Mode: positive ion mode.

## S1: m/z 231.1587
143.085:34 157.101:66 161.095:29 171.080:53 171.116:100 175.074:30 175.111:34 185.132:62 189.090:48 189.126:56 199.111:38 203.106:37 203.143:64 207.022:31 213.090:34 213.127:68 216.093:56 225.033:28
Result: No confident formula. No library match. RT = 531 s

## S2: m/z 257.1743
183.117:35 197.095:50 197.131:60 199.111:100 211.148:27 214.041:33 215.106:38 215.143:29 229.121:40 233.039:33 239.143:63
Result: Ion formula probably C14H25O4+. This spectrum alone may not be enough to confirm it. RT = 515 s

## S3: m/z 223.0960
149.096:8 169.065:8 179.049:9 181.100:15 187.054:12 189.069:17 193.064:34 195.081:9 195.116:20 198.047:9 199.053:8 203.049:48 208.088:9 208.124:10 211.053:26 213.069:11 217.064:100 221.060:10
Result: Low-mass fragments fit 149.096 C10H13O+. No confident formula. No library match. RT = 479 s

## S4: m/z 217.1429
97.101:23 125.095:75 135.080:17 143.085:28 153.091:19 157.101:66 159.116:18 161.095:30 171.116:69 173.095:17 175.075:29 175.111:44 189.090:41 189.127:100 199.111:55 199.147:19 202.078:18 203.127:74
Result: Ion C11H21O4+, likely [M+H]+ of C11H20O4; structure open. RT = 495 s

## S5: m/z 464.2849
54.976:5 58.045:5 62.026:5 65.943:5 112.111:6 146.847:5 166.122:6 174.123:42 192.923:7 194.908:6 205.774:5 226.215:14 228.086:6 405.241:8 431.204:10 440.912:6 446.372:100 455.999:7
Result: Low-mass fragments fit 174.123 C7H16N3O2+, 166.122 C10H16NO+, 112.111 C7H14N+. No confident formula. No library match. RT = 534 s

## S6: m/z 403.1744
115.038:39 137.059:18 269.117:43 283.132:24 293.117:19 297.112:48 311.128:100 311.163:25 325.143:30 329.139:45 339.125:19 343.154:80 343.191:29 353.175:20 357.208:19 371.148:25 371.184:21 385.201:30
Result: Precursor loses CH4O to 371.148. Low-mass fragments fit 115.038 C5H7O3+. No confident formula. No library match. RT = 492 s

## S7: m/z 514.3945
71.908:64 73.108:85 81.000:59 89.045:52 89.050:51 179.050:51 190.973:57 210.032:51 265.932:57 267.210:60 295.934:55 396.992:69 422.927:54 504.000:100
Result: Composition C25H56NO9+; not identified further. A better scan would help confirm this. RT = 549 s

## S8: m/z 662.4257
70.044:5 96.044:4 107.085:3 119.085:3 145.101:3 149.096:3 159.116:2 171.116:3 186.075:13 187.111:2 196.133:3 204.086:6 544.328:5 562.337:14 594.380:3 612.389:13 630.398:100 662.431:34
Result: Ion formula probably C37H60NO9+. Estimated probability 0.65. RT = 476 s.
Peak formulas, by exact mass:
96.044 = C5H6NO+
186.075 = C8H12NO4+
204.086 = C8H14NO5+
562.337 = C31H48NO8+
612.389 = C36H54NO7+
630.398 = C36H56NO8+
662.431 = C37H60NO9+ (precursor)

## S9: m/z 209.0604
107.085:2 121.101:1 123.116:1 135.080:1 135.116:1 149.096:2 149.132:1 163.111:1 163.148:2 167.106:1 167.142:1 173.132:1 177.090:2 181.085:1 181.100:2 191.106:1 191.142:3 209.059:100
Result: Low-mass fragments fit 135.080 C9H11O+. No confident formula. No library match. RT = 493 s

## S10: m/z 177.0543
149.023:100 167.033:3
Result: Composition C10H9O3+; not identified further. Estimated probability 0.98. RT = 477 s.
Possible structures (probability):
Monoethyl phthalate, CCOC(=O)c1ccccc1C(=O)O as [M+H-H2O]+, p=0.29
3,4-dihydro-2-benzoxepine-1,5-dione, O=C1CCOC(=O)c2ccccc21 as [M+H]+, p=0.06
something else, p=0.65
Peak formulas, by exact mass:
149.023 = C8H5O3+

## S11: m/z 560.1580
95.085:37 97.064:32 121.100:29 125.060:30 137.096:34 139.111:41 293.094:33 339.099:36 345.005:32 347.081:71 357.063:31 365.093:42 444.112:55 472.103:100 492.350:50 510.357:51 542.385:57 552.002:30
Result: Low-mass fragments fit 121.100 C9H13+, 97.064 C6H9O+, 95.085 C7H11+. No confident formula. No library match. RT = 509 s

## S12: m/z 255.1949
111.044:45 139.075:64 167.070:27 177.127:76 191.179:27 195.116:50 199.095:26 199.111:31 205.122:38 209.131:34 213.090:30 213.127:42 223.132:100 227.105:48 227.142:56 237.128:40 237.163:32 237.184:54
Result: Ion formula probably C15H27O3+. RT = 497 s

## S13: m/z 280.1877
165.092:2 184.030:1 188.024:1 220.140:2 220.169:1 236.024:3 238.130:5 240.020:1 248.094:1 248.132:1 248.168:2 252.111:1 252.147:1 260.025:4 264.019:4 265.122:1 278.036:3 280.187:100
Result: Composition C14H27NNaO3+; not identified further. This ion alone may not settle the call. RT = 486 s

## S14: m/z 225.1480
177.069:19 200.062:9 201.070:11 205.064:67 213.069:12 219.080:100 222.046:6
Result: Ion formula probably C13H21O3+. This spectrum alone may not be enough to confirm it. RT = 471 s

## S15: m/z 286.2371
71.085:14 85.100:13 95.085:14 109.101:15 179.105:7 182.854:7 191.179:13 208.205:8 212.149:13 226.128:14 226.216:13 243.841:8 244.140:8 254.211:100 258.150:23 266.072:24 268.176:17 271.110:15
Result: Ion formula probably C16H32NO3+. Estimated probability 0.84. RT = 542 s.
Peak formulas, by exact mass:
71.085 = C5H11+
85.100 = C6H13+
95.085 = C7H11+
109.101 = C8H13+
191.179 = C14H23+
208.205 = C14H26N+
226.216 = C14H28NO+
254.211 = C15H28NO2+

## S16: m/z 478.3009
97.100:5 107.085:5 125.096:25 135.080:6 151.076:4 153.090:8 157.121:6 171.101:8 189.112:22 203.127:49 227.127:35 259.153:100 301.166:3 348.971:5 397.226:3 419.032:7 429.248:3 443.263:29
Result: Ion formula probably C23H44NO9+. RT = 548 s.
Peak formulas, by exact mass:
97.100 = C7H13+
107.085 = C8H11+
125.096 = C8H13O+
135.080 = C9H11O+
153.090 = C9H13O2+
157.121 = C9H17O2+
171.101 = C9H15O3+
189.112 = C9H17O4+
203.127 = C10H19O4+
227.127 = C12H19O4+
259.153 = C13H23O5+
443.263 = C23H39O8+

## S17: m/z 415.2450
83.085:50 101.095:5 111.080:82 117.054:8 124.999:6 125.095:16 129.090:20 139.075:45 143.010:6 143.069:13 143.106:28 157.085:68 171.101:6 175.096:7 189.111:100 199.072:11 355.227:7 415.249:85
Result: Low-mass fragments fit 171.101 C9H15O3+, 157.085 C8H13O3+, 143.106 C8H15O2+, 143.069 C7H11O3+, 129.090 C7H13O2+, 125.095 C8H13O+, 117.054 C5H9O3+, 111.080 C7H11O+, 101.095 C6H13O+, 83.085 C6H11+. Tentative formulas, best first: C18H40O8P+ (94% of fragment height). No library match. RT = 513 s

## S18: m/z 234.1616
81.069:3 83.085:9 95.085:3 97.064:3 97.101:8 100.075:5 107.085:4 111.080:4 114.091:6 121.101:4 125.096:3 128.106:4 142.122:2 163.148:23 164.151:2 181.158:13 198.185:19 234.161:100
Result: Ion formula probably C12H25ClNO+. Estimated probability 0.79. RT = 528 s.
Peak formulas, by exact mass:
81.069 = C6H9+
83.085 = C6H11+
95.085 = C7H11+
97.064 = C6H9O+
97.101 = C7H13+
100.075 = C5H10NO+
107.085 = C8H11+
111.080 = C7H11O+
114.091 = C6H12NO+
121.101 = C9H13+
125.096 = C8H13O+
128.106 = C7H14NO+
142.122 = C8H16NO+
198.185 = C12H24NO+
234.161 = C12H25ClNO+ (precursor)

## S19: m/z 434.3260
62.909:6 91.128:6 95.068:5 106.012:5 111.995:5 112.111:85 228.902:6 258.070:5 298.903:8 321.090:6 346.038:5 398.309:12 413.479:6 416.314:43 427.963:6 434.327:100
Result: Precursor loses H2O to 416.314. Tentative formulas, best first: C26H44NO4+ (33% of fragment height). If C26H44NO4+: assigned ions: 416.314 C26H42NO3+, 112.111 C7H14N+. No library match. RT = 522 s

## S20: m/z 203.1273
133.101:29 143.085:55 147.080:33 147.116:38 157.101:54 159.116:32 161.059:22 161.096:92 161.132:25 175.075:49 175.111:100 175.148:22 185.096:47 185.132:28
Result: Ion formula probably C10H19O4+. May be an in-source fragment. RT = 495 s

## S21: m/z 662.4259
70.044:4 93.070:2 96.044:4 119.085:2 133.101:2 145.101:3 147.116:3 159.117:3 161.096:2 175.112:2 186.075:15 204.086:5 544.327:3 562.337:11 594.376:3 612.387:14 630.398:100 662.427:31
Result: Ion formula probably C37H60NO9+. Estimated probability 0.65. RT = 513 s.
Peak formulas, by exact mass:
186.075 = C8H12NO4+
204.086 = C8H14NO5+
562.337 = C31H48NO8+
612.387 = C36H54NO7+
630.398 = C36H56NO8+
662.427 = C37H60NO9+ (precursor)

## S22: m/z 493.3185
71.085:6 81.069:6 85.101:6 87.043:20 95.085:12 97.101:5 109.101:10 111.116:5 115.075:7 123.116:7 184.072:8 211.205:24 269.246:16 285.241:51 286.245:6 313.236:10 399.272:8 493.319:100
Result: Tentative formulas, best first: C25H49O7S+ (96% of fragment height). The first would be C25H48O7S as [M+H]+. If C25H49O7S+: main product ions: 399.272 C22H39O6+, 313.236 C18H33O4+, 285.241 C17H33O3+, 269.246 C17H33O2+, 211.205 C14H27O+, 123.116 C9H15+, 115.075 C6H11O2+, 111.116 C8H15+, 109.101 C8H13+, 97.101 C7H13+, 95.085 C7H11+, 87.043 C4H7O2+, 85.101 C6H13+, 81.069 C6H9+, 71.085 C5H11+. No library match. RT = 544 s

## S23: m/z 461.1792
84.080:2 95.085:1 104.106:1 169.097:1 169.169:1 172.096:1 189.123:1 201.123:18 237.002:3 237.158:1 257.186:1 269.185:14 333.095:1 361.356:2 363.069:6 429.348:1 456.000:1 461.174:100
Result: Low-mass fragments fit 172.096 C8H14NO3+, 169.169 C10H21N2+, 169.097 C8H13N2O2+, 104.106 C5H14NO+, 84.080 C5H10N+. No confident formula. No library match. RT = 502 s

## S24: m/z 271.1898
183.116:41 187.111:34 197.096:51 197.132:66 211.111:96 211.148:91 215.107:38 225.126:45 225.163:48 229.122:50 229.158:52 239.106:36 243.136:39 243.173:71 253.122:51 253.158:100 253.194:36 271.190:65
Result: Composition C15H27O4+; not identified further. A better scan would help confirm this. RT = 543 s

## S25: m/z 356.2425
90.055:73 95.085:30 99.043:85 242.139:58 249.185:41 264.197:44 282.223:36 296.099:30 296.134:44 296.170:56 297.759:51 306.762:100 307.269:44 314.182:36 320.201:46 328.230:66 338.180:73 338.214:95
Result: Composition C19H34NO5+; not identified further. A better scan would help confirm this. RT = 504 s

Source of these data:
Instrument: LTQ Orbitrap Elite
Study design: Marine dissolved organic matter was collected from a pier over a diel cycle in 2022 and profiled by non-targeted LC-MS/MS in positive mode.
Run details: method: positive mode DDA LC-MS/MS, LTQ Orbitrap Elite; run type: standard
Dataset: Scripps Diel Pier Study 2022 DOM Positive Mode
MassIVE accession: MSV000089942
